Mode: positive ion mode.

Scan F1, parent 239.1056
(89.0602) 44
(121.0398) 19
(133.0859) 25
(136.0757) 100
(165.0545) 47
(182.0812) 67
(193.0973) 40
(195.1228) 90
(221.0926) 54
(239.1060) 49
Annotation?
Small ions: 89.0602 C4H9O2+. Possible markers: 89.0602 (polyethylene glycol unit). No formula scored well. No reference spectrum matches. Elutes at 33 s.

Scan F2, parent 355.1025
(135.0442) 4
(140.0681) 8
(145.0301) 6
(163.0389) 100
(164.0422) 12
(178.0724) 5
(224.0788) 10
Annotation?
Likely Chlorogenic Acid, O=C(C=Cc1ccc(O)c(O)c1)OC1CC(O)(C(=O)O)CC(O)C1O or a close isomer (C16H18O9, [M+H]+). Another ion of the same compound would help confirm this. Estimated probability 0.73. Elutes at 50 s.
Peak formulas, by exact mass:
- 163.0389 C9H7O3+

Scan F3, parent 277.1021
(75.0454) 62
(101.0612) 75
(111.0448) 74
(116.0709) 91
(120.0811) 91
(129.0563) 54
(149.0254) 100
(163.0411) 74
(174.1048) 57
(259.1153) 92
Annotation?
Small ions: 120.0811 C8H10N+, 116.0709 C5H10NO2+, 111.0448 C6H7O2+. Possible markers: 120.0811 (phenylalanine immonium). No formula scored well. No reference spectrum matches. Elutes at 63 s.

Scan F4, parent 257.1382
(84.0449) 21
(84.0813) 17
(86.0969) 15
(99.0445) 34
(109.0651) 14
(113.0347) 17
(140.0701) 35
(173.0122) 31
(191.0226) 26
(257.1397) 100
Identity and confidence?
Small ions: 109.0651 C7H9O+, 99.0445 C5H7O2+, 86.0969 C5H12N+, 84.0813 C5H10N+, 84.0449 C4H6NO+. Possible markers: 86.0969 (leucine or isoleucine immonium), 84.0813 (lysine or pipecolate immonium), 84.0449 (glutamate or glutamine fragment). No formula scored well. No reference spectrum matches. Elutes at 32 s.

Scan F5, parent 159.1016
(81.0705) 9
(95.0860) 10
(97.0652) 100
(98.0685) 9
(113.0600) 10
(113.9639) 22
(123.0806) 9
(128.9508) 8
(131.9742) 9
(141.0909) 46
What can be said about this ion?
C8H15O3+; most likely C8H14O3 as [M+H]+. No structure assigned. This scan alone may not settle the call. Estimated probability 0.91. Elutes at 47 s.
Peak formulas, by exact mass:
- 81.0705 C6H9+ loss of C2H6O3
- 95.0860 C7H11+ loss of CH2O2 + H2O
- 97.0652 C6H9O+ loss of C2H6O2
- 113.0600 C6H9O2+ loss of C2H6O
- 141.0909 C8H13O2+ loss of H2O

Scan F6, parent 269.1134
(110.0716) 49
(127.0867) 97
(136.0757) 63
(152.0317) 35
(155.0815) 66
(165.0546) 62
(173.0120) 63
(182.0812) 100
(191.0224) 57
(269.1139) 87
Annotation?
[M+H]+ of C12H16N2O5; a weak lead is Ser-Tyr, NC(CO)C(=O)NC(Cc1ccc(O)cc1)C(=O)O or something close to it. Estimated probability 0.62. Elutes at 33 s.
Peak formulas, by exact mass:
- 127.0867 C6H11N2O+
- 136.0757 C8H10NO+
- 155.0815 C7H11N2O2+
- 165.0546 C9H9O3+
- 182.0812 C9H12NO3+ loss of C3H5NO2
- 191.0224 C9H5NO4+•
- 269.1139 C12H17N2O5+ precursor
Structure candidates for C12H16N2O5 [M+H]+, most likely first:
- Ser-Tyr, NC(CO)C(=O)NC(Cc1ccc(O)cc1)C(=O)O 0.30
- not listed 0.70

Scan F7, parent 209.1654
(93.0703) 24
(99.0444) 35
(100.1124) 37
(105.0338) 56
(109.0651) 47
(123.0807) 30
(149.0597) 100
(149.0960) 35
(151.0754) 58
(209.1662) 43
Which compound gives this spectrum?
Tentative composition C12H21N2O+. This spectrum alone may not be enough to confirm it. Elutes at 81 s.

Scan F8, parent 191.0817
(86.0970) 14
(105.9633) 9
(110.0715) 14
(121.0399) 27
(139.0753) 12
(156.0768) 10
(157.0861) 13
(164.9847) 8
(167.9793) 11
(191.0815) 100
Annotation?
No formula scored well. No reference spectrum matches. Elutes at 35 s.

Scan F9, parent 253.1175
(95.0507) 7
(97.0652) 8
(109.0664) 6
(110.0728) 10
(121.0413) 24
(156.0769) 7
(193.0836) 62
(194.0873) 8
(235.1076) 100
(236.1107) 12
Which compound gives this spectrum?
Neutral losses: H2O to 235.1076. Small ions: 97.0652 C6H9O+. No formula scored well. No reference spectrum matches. Elutes at 76 s.

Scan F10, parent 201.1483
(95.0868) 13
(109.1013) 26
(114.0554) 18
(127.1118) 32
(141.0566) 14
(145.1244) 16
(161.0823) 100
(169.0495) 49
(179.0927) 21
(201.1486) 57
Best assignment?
Tentative composition C11H21O3+. This spectrum alone may not be enough to confirm it. Much of the strong signal is not assigned to this ion. Elutes at 8 s.

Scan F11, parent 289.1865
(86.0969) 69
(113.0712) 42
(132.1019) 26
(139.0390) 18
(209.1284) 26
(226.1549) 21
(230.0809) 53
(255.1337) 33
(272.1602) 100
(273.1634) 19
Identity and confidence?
Tentative composition C12H25N4O4+. Estimated probability 0.51. Elutes at 38 s.
Peak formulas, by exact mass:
- 86.0969 C5H12N+
- 113.0712 C5H9N2O+
- 132.1019 C6H14NO2+
- 139.0390 C7H7O3+
- 209.1284 C11H17N2O2+ loss of CH8N2O2
- 226.1549 C11H20N3O2+ loss of CH5NO2
- 272.1602 C12H22N3O4+ loss of NH3

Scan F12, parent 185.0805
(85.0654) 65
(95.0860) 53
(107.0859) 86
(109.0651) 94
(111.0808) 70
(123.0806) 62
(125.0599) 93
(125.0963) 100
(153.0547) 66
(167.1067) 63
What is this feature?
Neutral losses: CH4O to 153.0547, C2H4O2 to 125.0599, C2H2O3 to 111.0808. Small ions: 125.0599 C7H9O2+, 111.0808 C7H11O+, 109.0651 C7H9O+, 107.0859 C8H11+, 95.0860 C7H11+, 85.0654 C5H9O+. No formula scored well. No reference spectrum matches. Elutes at 71 s.

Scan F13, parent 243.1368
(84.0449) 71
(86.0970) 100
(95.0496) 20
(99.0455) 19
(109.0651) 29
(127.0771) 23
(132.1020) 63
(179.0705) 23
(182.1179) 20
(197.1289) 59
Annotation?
Small ions: 109.0651 C7H9O+, 95.0496 C6H7O+, 86.0970 C5H12N+. Possible markers: 86.0970 (leucine or isoleucine immonium). No formula scored well. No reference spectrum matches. Elutes at 42 s.

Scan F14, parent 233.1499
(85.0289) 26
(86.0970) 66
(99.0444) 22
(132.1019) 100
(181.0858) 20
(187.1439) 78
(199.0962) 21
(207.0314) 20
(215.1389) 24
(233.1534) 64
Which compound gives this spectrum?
Neutral losses: H2O to 215.1389, CH2O2 to 187.1439. Small ions: 99.0444 C5H7O2+, 86.0970 C5H12N+, 85.0289 C4H5O2+. Possible markers: 86.0970 (leucine or isoleucine immonium). No formula scored well. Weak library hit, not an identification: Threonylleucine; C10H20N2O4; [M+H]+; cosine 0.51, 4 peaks. Elutes at 37 s.

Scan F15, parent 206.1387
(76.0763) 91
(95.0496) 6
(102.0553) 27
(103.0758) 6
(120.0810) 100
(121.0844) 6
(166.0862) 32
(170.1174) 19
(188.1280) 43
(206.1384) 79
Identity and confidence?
Likely Dexpanthenol, CC(C)(CO)C(O)C(=O)NCCCO (C9H19NO4, [M+H]+). Estimated probability 0.74. Elutes at 35 s.
Peak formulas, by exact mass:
- 76.0763 C3H10NO+
- 95.0496 C6H7O+
- 102.0553 C4H8NO2+ (*C(=O)NCCCO)
- 103.0758 C5H11O2+ (*C(O)C(C)(C)CO)
- 120.0810 C8H10N+ loss of CH10O4
- 170.1174 C9H16NO2+ loss of 2 H2O
- 188.1280 C9H18NO3+ loss of H2O
- 206.1384 C9H20NO4+ precursor
Structure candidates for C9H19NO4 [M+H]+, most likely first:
- Dexpanthenol, CC(C)(CO)C(O)C(=O)NCCCO 0.74
- not listed 0.26

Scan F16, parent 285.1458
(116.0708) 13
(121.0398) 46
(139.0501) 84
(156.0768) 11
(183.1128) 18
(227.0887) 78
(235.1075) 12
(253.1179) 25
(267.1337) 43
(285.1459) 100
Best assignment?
Small ions: 139.0501 C6H7N2O2+, 116.0708 C5H10NO2+. No formula scored well. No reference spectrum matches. Elutes at 34 s.

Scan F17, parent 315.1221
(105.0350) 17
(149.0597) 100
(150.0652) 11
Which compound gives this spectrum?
Likely Diethylene glycol dibenzoate, O=C(OCCOCCOC(=O)c1ccccc1)c1ccccc1 or a close isomer (C18H18O5, [M+H]+). Estimated probability 0.89. Elutes at 14 s.
Peak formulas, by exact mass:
- 149.0597 C9H9O2+
Structure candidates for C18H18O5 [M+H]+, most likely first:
- Diethylene glycol dibenzoate, O=C(OCCOCCOC(=O)c1ccccc1)c1ccccc1 0.42
- not listed 0.58

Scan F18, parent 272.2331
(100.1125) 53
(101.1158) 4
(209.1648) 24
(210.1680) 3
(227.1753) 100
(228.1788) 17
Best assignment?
Neutral losses: C2H7N to 227.1753. Tentative formulas, best first: C14H30N3O2+ 0.60. Top candidate: [M+H]+ of C14H29N3O2. If C14H30N3O2+: peaks explained: 227.1753 C12H23N2O2+, 209.1648 C12H21N2O+, 100.1125 C6H14N+. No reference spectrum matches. Elutes at 80 s.

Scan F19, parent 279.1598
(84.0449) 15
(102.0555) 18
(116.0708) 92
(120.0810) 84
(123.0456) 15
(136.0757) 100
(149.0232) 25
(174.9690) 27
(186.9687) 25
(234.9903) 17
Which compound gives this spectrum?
Small ions: 120.0810 C8H10N+, 116.0708 C5H10NO2+, 102.0555 C4H8NO2+, 84.0449 C4H6NO+. Possible markers: 120.0810 (phenylalanine immonium), 84.0449 (glutamate or glutamine fragment). No formula scored well. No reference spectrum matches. Elutes at 31 s.

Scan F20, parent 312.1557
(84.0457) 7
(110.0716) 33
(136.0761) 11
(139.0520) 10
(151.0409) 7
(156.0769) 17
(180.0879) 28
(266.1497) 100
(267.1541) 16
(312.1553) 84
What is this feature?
C14H22N3O5+; most likely C14H21N3O5 as [M+H]+. No structure assigned. Likely class: Carboxylic acids and derivatives. This scan alone may not settle the call. Estimated probability 0.88. Elutes at 45 s.
Peak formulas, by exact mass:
- 110.0716 C5H8N3+
- 136.0761 C8H10NO+
- 156.0769 C6H10N3O2+
- 266.1497 C13H20N3O3+ loss of CH2O2
- 312.1553 C14H22N3O5+ precursor
Structure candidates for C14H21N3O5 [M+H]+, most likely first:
- O=C(O)CCCCCCC(=O)NC(Cc1cnc[nH]1)C(=O)O (in silico) 0.10
- not listed 0.90

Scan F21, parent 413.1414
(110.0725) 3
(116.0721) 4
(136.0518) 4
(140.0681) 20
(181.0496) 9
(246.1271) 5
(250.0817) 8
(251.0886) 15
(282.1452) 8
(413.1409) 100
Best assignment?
C17H26NaO10+; most likely C17H26O10 as [M+Na]+. No structure assigned. Estimated probability 0.92. Elutes at 45 s.
Peak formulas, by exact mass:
- 136.0518 C8H8O2+•
- 181.0496 C9H9O4+
- 250.0817 C11H15NaO5+•
- 251.0886 C11H16NaO5+
- 413.1409 C17H26NaO10+ precursor
Structure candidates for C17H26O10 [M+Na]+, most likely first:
- COc1cc(CC(O)CO)cc(OC)c1OC1OC(CO)C(O)C(O)C1O 0.50
- not listed 0.50

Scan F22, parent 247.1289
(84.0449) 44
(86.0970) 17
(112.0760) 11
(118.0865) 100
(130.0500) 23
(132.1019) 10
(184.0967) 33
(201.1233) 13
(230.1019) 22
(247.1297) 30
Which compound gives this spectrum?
[M+H]+ of C10H18N2O5; best candidate, uncertain: gamma-glutamylvaline, CC(C)C(NC(=O)CCC(N)C(=O)O)C(=O)O. Likely class: Carboxylic acids and derivatives. Estimated probability 0.68. Elutes at 37 s.
Peak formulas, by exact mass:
- 84.0449 C4H6NO+
- 86.0970 C5H12N+
- 112.0760 C6H10NO+
- 118.0865 C5H12NO2+
- 130.0500 C5H8NO3+
- 132.1019 C6H14NO2+
- 184.0967 C9H14NO3+ loss of CH5NO2
- 201.1233 C9H17N2O3+ loss of CH2O2
- 230.1019 C10H16NO5+ loss of NH3
- 247.1297 C10H19N2O5+ precursor
Structure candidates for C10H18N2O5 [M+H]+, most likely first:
- gamma-glutamylvaline, CC(C)C(NC(=O)CCC(N)C(=O)O)C(=O)O 0.68
- 2-amino-5-[[(1S)-1-carboxybutyl]amino]-5-oxopentanoic acid, CCCC(NC(=O)CCC(N)C(=O)O)C(=O)O 0.08
- not listed 0.24

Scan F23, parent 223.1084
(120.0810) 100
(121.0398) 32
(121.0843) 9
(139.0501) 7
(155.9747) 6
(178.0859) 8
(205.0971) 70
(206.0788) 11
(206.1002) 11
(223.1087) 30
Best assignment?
Tentative composition C11H15N2O3+. Estimated probability 0.68. Elutes at 40 s.
Peak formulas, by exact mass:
- 120.0810 C8H10N+
- 121.0398 C6H5N2O+
- 139.0501 C6H7N2O2+ loss of C5H8O
- 178.0859 C10H12NO2+ loss of CH3NO
- 205.0971 C11H13N2O2+ loss of H2O
- 223.1087 C11H15N2O3+ precursor

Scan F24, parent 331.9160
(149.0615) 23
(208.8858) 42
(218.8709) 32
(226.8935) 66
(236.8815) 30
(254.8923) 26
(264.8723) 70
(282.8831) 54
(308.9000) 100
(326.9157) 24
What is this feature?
Reads as inorganic or metal-containing ion. Estimated probability 0.80. Elutes at 7 s.

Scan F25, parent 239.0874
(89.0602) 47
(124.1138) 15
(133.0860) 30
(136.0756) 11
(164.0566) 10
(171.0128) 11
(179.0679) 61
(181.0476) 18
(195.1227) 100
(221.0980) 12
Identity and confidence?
Neutral losses: C2H5NO2 to 164.0566. Small ions: 133.0860 C6H13O3+. Possible markers: 133.0860 (polyethylene glycol unit). No formula scored well. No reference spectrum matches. Elutes at 40 s.

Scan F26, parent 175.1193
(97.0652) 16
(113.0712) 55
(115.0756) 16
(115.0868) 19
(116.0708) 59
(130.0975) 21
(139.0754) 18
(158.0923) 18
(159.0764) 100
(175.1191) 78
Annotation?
The ion is C6H15N4O2+. Estimated probability 0.92. Elutes at 34 s.
Peak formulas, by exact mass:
- 113.0712 C5H9N2O+ loss of CH6N2O
- 115.0868 C5H11N2O+ loss of CH4N2O
- 116.0708 C5H10NO2+ loss of CH5N3
- 130.0975 C5H12N3O+ loss of CH3NO
- 158.0923 C6H12N3O2+ loss of NH3
- 175.1191 C6H15N4O2+ precursor

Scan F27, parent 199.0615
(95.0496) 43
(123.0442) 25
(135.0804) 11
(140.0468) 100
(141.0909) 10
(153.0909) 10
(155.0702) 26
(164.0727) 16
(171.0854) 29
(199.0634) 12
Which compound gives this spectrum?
Small ions: 123.0442 C7H7O2+, 95.0496 C6H7O+. No formula scored well. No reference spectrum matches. Elutes at 59 s.

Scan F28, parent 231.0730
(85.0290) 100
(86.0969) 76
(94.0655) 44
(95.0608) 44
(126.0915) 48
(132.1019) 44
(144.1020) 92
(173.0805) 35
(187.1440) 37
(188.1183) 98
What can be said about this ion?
Small ions: 95.0608 C5H7N2+, 94.0655 C6H8N+, 85.0290 C4H5O2+. No formula scored well. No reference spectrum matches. Elutes at 35 s.

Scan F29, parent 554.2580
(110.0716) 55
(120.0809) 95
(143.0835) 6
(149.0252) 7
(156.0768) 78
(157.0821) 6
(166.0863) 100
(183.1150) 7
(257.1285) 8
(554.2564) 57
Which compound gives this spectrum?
Small ions: 156.0768 C6H10N3O2+, 120.0809 C8H10N+. Possible markers: 120.0809 (phenylalanine immonium). No formula scored well. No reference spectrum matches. Elutes at 36 s.

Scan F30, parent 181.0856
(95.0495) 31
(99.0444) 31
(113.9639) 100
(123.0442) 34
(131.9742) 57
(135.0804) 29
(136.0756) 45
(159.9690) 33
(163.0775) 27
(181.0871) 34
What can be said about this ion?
Tentative composition C10H13O3+. Elutes at 47 s.

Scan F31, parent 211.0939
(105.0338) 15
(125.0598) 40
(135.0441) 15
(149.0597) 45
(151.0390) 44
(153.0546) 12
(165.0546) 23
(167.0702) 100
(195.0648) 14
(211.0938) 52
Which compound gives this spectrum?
Tentative composition C9H16NaO4+. This spectrum alone may not be enough to confirm it. Elutes at 49 s.

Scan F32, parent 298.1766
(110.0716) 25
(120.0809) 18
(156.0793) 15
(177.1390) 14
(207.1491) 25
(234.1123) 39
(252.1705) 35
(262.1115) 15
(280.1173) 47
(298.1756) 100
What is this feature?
Neutral losses: CH2O2 to 252.1705. Small ions: 120.0809 C8H10N+. Possible markers: 120.0809 (phenylalanine immonium). No formula scored well. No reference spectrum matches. Elutes at 42 s.

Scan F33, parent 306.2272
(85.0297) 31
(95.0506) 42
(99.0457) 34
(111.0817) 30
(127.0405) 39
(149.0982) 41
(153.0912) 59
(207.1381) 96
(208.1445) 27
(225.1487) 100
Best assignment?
No formula scored well. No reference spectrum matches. Elutes at 85 s.

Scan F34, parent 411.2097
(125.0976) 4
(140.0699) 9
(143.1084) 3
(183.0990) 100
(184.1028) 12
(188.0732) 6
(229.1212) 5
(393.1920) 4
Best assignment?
Tentative composition C24H31N2O2S+. Much of the strong signal is not assigned to this ion. Elutes at 62 s.

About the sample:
Source: Homo sapiens
Acquired on: Q Exactive
Material: skin swab
Data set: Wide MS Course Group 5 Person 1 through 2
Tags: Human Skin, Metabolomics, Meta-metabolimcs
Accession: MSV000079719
